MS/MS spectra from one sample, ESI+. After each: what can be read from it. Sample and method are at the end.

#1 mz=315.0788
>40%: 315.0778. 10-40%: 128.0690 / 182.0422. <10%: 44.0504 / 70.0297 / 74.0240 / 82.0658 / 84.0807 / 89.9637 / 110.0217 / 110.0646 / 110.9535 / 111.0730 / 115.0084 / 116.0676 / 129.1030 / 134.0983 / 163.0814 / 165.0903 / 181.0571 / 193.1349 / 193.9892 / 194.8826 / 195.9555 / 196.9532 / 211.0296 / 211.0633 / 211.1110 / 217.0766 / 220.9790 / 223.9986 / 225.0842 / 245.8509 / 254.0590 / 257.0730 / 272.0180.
Small ions: 129.1030 C6H13N2O+, 84.0807 C5H10N+, 82.0658 C5H8N+, 74.0240 C2H4NO2+, 70.0297 C3H4NO+, 44.0504 C2H6N+.

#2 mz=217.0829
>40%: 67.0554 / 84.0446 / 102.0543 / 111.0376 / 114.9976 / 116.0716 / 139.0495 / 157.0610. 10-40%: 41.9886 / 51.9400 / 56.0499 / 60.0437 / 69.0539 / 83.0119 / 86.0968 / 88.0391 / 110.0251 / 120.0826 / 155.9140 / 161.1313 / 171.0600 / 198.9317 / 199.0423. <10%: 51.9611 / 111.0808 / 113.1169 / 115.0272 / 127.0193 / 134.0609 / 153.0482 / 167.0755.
Neutral losses: C2H4O2 to 157.0610. Small ions: 139.0495 C6H7N2O2+, 116.0716 C5H10NO2+, 102.0543 C4H8NO2+, 88.0391 C3H6NO2+, 86.0968 C5H12N+, 84.0446 C4H6NO+, 60.0437 C2H6NO+, 56.0499 C3H6N+. Possible markers: 86.0968 (leucine or isoleucine immonium), 84.0446 (glutamate or glutamine fragment).

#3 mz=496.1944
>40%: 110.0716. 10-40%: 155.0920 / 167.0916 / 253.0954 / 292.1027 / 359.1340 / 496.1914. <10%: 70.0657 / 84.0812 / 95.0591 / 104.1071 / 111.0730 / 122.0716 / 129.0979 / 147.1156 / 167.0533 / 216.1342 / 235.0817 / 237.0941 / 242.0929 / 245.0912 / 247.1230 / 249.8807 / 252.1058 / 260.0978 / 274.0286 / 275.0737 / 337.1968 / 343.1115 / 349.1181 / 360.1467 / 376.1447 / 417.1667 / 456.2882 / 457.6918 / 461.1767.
Small ions: 104.1071 C5H14NO+, 70.0657 C4H8N+.

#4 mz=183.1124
>40%: 44.0503 [C2H6N+ (C7H9NO2 lost)] / 70.0286 [C3H4NO+ (C6H11NO lost)] / 96.0429 [C5H6NO+ (C4H9NO lost)] / 98.0237 [C4H4NO2+ (C5H11N lost)]. 10-40%: 41.0387 [C3H5+ (C6H10N2O2 lost)] / 53.0009 [C3HO+ (C6H14N2O lost)] / 56.0496 [C3H6N+ (C6H9NO2 lost)] / 57.0454 [C2H5N2+ (C7H10O2 lost)] / 70.0678 / 84.0816 [C5H10N+ (C4H5NO2 lost)] / 85.9462 / 86.0944 / 91.0569 / 94.0724 / 98.9836 / 99.0522 / 107.0587 / 119.0487 [C8H7O+ (CH8N2O lost)] / 124.0447 / 124.0739 / 124.9982 / 137.0645. <10%: 43.0190 [C2H3O+ (C7H12N2O lost)] / 84.1124 / 97.0373 / 99.0714 / 116.0733 / 120.0817 [C8H10N+ (CH5NO2 lost)] / 151.0330.
C9H15N2O2+; most likely C9H14N2O2 as [M+H]+. No structure assigned.

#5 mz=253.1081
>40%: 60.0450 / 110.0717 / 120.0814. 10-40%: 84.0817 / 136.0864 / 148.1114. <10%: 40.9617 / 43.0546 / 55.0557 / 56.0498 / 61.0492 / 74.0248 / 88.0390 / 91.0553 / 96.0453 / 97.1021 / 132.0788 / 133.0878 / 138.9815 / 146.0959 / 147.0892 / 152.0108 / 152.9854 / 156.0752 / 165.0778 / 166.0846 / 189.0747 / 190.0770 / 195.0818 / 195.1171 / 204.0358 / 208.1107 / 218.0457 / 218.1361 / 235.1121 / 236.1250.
Ranked ion formulas (unconfirmed): C14H13N4O+, score 0.64. The first would be C14H12N4O as [M+H]+. Under C14H13N4O+: main product ions: 165.0778 C7H9N4O+, 120.0814 C8H10N+, 110.0717 C5H8N3+, 96.0453 C5H6NO+, 91.0553 C7H7+, 60.0450 C2H6NO+, 56.0498 C3H6N+.

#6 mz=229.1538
>40%: 70.0655 [C4H8N+ (C7H13NO3 lost)]. 10-40%: 58.0647 [C3H8N+ (C8H13NO3 lost)] / 69.0718 / 86.0970 [C5H12N+ (C6H9NO3 lost)] / 116.0707 [C5H10NO2+ (C6H11NO lost)] / 133.0994 / 142.0882 / 185.0810 / 191.9783. <10%: 44.0497 [C2H6N+ (C9H15NO3 lost)] / 45.0575 / 56.9660 / 60.0461 / 60.0815 [C3H10N+ (C8H11NO3 lost)] / 69.9323 / 73.9673 / 81.0003 / 81.0672 / 85.0463 / 86.0596 [C4H8NO+ (C7H13NO2 lost)] / 95.0604 / 104.0558 / 107.0824 [C3H11N2O2+ (C8H10O lost)] / 118.9224 / 126.1272 / 127.9585 / 137.1081 / 137.8676 / 137.9486 / 139.9391 / 156.0783 / 156.1008 [C8H14NO2+ (C3H7NO lost)] / 168.8646 / 169.0131 / 173.0920 [C7H13N2O3+ (C4H8 lost)] / 183.1487.
C11H21N2O3+; most likely C11H20N2O3 as [M+H]+. No structure assigned. Class: Carboxylic acids and derivatives.

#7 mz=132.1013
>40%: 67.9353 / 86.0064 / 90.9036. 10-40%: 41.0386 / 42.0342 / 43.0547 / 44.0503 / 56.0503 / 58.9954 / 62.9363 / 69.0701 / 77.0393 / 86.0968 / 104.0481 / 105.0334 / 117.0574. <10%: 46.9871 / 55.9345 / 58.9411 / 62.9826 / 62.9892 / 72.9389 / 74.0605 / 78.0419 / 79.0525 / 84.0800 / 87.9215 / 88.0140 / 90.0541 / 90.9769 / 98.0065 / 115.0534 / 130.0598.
Neutral losses: CH2O2 to 86.0968, C3H9NO2 to 41.0386. Small ions: 90.0541 C3H8NO2+, 86.0968 C5H12N+, 74.0605 C3H8NO+, 69.0701 C5H9+, 56.0503 C3H6N+, 44.0503 C2H6N+, 43.0547 C3H7+, 42.0342 C2H4N+, 41.0386 C3H5+. Possible markers: 86.0968 (leucine or isoleucine immonium).

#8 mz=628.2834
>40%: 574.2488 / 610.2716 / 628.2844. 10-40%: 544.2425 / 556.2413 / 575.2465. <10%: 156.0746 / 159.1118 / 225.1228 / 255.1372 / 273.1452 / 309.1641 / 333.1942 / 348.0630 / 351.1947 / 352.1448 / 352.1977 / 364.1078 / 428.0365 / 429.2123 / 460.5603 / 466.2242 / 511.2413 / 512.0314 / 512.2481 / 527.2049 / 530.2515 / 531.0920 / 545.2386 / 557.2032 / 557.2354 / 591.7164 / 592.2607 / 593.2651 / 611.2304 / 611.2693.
Neutral losses: H2O to 610.2716, 2 H2O to 592.2607, 3 H2O to 574.2488. Ranked ion formulas (unconfirmed): C33H40F2N3O7+, score 0.85; C32H42N3O10+, score 0.10. The first would be C33H39F2N3O7 as [M+H]+. Under C33H40F2N3O7+: main product ions: 610.2716 C33H38F2N3O6+, 592.2607 C33H36F2N3O5+, 574.2488 C33H34F2N3O4+, 557.2354 C31H35F2O7+, 429.2123 C28H27F2N2+, 159.1118 C7H15N2O2+.

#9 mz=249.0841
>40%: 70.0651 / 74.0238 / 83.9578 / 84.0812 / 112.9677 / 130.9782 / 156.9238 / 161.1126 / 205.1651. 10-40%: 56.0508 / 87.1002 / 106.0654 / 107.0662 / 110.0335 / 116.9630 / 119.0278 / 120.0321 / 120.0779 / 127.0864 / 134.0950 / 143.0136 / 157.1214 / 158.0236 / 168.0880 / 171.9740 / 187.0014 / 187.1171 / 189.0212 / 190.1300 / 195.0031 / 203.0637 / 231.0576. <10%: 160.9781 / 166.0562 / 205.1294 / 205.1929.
Small ions: 110.0335 C4H4N3O+, 106.0654 C7H8N+, 84.0812 C5H10N+, 74.0238 C2H4NO2+, 70.0651 C4H8N+. Possible markers: 84.0812 (lysine or pipecolate immonium), 70.0651 (proline immonium).

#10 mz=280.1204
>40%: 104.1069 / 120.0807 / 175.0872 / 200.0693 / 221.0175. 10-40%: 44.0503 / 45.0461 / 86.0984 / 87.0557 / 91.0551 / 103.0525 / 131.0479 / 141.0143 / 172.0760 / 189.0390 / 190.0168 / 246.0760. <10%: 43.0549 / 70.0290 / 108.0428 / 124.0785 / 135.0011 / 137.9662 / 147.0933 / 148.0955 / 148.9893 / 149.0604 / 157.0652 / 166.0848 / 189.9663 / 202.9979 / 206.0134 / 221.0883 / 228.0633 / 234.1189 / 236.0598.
Small ions: 148.0955 C6H14NO3+, 120.0807 C8H10N+, 104.1069 C5H14NO+, 91.0551 C7H7+, 87.0557 C3H7N2O+, 70.0290 C3H4NO+, 44.0503 C2H6N+, 43.0549 C3H7+. Possible markers: 120.0807 (phenylalanine immonium), 104.1069 (choline), 91.0551 (benzyl or tropylium).

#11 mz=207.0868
>40%: 137.0452 [C5H5N4O+ (C4H6O lost)]. 10-40%: 43.0184 [C2H3O+ (C7H8N4O lost)] / 71.0501 [C4H7O+ (C5H4N4O lost)] / 113.1129 / 120.0815 [C8H10N+ (CHN3O2 lost)]. <10%: 51.9410 / 55.9364 / 79.0525 / 80.9653 / 82.0525 / 85.0115 / 103.0545 / 107.0466 / 109.1065 / 110.0710 [C5H8N3+ (C4H3NO2 lost)] / 123.0250 / 123.0677 / 123.0900 / 130.9775 / 135.0871 / 144.0804 / 144.9166 / 146.9328 / 150.0885 / 162.1145 / 175.9802 / 189.0105.
Tentative composition C9H11N4O2+. This spectrum alone may not be enough to confirm it.
Structure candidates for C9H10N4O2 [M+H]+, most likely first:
CC(=O)CCn1cnc2c(=O)[nH]cnc21 (in silico) (6%)
CC(=O)CCn1cnc2nc[nH]c(=O)c21 (in silico) (5%)
other (89%)

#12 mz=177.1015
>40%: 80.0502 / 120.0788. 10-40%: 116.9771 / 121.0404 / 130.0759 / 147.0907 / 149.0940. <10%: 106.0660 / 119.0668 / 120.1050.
Neutral losses: CH2O to 147.0907. Small ions: 106.0660 C7H8N+, 80.0502 C5H6N+.

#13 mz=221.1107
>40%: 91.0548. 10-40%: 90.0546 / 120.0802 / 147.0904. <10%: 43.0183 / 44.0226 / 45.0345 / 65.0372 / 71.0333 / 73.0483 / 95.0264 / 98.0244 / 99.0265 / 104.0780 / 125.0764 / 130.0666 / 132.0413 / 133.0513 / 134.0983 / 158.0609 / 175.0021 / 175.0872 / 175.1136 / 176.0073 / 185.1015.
Small ions: 120.0802 C8H10N+, 91.0548 C7H7+. Possible markers: 120.0802 (phenylalanine immonium), 91.0548 (benzyl or tropylium). Ranked ion formulas (unconfirmed): C12H17N2S+, score 0.38.

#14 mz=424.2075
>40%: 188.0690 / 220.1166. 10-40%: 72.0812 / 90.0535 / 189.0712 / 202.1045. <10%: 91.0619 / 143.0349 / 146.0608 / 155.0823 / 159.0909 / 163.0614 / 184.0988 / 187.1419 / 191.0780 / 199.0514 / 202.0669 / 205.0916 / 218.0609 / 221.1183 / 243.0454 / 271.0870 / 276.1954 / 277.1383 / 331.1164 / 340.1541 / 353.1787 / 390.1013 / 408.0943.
Small ions: 90.0535 C3H8NO2+, 72.0812 C4H10N+.

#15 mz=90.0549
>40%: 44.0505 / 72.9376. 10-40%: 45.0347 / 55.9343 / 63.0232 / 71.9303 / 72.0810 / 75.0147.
C3H8NO2+; most likely C3H7NO2 as [M+H]+. No structure assigned. Some main peaks are unassigned, so the spectrum may be mixed.

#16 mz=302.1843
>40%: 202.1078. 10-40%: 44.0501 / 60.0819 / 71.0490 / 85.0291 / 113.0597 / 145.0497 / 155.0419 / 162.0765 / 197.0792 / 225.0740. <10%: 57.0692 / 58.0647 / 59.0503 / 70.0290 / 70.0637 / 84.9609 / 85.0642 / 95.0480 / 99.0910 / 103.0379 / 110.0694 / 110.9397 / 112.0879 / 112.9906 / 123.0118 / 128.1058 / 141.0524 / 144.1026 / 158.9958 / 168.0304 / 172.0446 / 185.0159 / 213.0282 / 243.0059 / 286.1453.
Small ions: 85.0291 C4H5O2+, 70.0290 C3H4NO+, 60.0819 C3H10N+, 59.0503 C3H7O+, 44.0501 C2H6N+. Possible markers: 85.0291 (the acylcarnitine marker).

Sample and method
Source: Homo sapiens
MS platform: 6545 Q-TOF LC/MS
Project: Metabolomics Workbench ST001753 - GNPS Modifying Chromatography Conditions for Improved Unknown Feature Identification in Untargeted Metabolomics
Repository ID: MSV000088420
